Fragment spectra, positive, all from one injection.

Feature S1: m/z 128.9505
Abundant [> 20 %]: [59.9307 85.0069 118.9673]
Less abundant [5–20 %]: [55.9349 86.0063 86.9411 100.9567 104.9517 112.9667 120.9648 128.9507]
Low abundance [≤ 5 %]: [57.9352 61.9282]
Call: Likely inorganic or metal-containing ion. Observed at 11.8 min.

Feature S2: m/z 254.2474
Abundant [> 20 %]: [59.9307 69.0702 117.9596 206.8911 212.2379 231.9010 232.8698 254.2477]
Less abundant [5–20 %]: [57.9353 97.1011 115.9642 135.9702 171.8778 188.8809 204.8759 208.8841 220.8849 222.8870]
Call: Ion formula probably C16H32NO+. Much of the strong signal is not assigned to this ion. Observed at 11.8 min.

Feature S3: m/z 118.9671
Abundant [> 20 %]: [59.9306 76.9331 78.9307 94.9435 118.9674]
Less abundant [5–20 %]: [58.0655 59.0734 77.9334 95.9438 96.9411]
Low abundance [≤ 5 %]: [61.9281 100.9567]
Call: Likely inorganic or metal-containing ion. Observed at 11.8 min.

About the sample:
Organism: Mus musculus
Acquired on: Q Exactive
Preparation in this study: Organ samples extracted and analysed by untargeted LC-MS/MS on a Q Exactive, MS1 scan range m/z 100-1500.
This injection: material: lung; sex: female
Study: ABX 3D Mouse Plates 22-28
Tags: 3DMouse
